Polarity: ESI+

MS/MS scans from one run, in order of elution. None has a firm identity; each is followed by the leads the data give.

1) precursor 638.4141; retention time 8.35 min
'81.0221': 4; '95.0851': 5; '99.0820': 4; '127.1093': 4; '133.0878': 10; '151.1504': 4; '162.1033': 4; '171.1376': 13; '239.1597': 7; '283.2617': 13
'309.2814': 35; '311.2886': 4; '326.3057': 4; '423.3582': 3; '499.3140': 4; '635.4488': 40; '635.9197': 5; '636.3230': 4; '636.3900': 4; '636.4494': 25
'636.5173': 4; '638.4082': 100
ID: Fragments with one fitting formula: 171.1376 C10H19O2+, 95.0851 C7H11+. Formula: undetermined. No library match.

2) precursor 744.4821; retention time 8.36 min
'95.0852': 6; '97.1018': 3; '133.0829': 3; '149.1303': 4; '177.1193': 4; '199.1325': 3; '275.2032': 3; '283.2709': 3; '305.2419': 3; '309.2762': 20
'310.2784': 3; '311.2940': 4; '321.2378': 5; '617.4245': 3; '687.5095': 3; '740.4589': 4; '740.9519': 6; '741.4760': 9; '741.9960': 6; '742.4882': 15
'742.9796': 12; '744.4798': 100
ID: Fragments with one fitting formula: 95.0852 C7H11+. Formula: undetermined. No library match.

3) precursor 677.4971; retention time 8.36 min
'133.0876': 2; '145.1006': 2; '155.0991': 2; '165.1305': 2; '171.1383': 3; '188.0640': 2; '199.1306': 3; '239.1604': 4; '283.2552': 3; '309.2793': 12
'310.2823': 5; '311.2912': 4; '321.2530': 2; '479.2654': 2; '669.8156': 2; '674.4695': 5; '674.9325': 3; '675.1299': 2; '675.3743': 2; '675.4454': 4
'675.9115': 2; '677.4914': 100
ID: Fragments with one fitting formula: 171.1383 C10H19O2+, 145.1006 C11H13+. Formula: undetermined. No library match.

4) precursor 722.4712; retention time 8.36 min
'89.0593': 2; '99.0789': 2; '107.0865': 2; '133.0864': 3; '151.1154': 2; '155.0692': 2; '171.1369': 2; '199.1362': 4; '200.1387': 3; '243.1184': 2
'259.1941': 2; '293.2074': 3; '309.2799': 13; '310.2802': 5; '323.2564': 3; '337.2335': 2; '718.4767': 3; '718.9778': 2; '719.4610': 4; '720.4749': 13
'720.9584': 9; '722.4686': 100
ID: Fragments with one fitting formula: 133.0864 C6H13O3+, 89.0593 C4H9O2+. Commonly read as 133.0864 (polyethylene glycol unit), 89.0593 (polyethylene glycol unit), though other structures fit. Formula: undetermined. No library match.

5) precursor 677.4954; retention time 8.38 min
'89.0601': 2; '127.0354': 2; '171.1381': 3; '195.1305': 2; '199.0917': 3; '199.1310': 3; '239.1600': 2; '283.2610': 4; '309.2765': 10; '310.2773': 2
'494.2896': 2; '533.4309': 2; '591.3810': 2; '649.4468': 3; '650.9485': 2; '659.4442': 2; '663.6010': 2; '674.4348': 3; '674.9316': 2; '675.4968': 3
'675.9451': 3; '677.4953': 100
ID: Fragments with one fitting formula: 171.1381 C10H19O2+, 89.0601 C4H9O2+. Commonly read as 89.0601 (polyethylene glycol unit), though other structures fit. Formula: undetermined. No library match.

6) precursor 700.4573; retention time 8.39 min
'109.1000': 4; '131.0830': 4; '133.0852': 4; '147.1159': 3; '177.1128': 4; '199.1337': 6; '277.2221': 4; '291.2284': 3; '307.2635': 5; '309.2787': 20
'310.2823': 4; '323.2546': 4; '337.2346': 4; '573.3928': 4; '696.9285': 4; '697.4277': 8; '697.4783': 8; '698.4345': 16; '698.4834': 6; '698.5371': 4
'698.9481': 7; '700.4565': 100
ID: Fragments with one fitting formula: 147.1159 C11H15+. Formula: undetermined. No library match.

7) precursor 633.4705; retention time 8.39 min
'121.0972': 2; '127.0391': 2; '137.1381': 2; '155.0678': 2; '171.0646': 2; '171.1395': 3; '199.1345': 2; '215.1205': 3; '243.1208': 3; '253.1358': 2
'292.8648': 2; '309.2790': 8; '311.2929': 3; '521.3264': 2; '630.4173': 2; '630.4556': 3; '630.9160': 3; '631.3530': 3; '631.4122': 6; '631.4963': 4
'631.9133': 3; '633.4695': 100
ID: Tentative composition C38H65O7+. A better scan would help confirm this.

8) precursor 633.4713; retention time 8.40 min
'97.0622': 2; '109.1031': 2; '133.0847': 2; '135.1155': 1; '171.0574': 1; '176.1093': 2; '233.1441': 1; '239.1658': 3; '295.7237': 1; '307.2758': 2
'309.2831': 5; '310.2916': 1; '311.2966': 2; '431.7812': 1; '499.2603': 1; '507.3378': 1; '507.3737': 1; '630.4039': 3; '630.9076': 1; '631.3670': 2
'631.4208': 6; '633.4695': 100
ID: Tentative composition C38H65O7+. A better scan would help confirm this.

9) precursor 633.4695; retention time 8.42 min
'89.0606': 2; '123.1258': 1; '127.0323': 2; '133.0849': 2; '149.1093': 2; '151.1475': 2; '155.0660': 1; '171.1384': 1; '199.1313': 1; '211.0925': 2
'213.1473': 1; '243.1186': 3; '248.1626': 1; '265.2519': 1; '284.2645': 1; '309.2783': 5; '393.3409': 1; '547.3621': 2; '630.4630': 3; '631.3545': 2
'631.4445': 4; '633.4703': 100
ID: Tentative composition C38H65O7+. A better scan would help confirm this.

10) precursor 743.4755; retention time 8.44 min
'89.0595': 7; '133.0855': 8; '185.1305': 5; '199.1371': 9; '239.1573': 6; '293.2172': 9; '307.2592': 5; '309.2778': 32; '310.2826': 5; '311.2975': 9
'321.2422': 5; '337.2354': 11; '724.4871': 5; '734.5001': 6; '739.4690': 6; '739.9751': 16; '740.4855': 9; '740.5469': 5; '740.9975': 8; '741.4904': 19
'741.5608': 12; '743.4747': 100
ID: Fragments with one fitting formula: 133.0855 C6H13O3+, 89.0595 C4H9O2+. Commonly read as 133.0855 (polyethylene glycol unit), 89.0595 (polyethylene glycol unit), though other structures fit. Formula: undetermined. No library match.

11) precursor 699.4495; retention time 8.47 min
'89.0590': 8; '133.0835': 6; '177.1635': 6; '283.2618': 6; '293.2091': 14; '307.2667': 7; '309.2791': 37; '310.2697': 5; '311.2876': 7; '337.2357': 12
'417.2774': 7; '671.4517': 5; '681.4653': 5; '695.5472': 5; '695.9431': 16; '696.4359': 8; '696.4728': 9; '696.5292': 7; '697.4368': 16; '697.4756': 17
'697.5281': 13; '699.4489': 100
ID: Neutral losses: CO to 671.4517. Fragments with one fitting formula: 89.0590 C4H9O2+. Commonly read as 89.0590 (polyethylene glycol unit), though other structures fit. Formula: undetermined. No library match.

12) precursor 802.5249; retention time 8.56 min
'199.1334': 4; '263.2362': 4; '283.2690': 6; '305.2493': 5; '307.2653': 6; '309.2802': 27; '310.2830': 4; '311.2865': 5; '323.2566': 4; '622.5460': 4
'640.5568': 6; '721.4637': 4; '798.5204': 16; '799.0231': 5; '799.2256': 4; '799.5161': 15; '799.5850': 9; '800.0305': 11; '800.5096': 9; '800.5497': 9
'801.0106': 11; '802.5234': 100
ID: Formula: undetermined. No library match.

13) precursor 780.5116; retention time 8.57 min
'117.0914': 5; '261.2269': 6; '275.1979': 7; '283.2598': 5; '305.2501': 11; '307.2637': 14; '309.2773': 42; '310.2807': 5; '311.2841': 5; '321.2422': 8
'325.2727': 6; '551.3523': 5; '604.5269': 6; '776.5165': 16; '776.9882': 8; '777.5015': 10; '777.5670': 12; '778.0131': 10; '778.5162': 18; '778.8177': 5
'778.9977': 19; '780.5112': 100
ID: Fragments with one fitting formula: 117.0914 C6H13O2+. Formula: undetermined. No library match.

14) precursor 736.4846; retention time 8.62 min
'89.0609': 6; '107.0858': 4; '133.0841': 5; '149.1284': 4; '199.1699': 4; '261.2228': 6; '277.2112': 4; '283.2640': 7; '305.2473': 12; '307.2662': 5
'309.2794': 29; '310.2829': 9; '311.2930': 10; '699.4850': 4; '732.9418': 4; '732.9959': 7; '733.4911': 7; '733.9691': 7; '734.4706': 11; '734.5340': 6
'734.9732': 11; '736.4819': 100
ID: Fragments with one fitting formula: 149.1284 C6H17N2O2+, 107.0858 C8H11+. Formula: undetermined. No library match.

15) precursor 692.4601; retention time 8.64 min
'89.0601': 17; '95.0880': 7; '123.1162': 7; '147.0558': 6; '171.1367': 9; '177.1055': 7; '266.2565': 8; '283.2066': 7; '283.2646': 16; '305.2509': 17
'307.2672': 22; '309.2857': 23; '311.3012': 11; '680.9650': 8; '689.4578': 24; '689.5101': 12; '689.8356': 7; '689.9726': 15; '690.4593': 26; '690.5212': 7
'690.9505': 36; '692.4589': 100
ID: Fragments with one fitting formula: 123.1162 C9H15+, 89.0601 C4H9O2+. Commonly read as 89.0601 (polyethylene glycol unit), though other structures fit. Formula: undetermined. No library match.
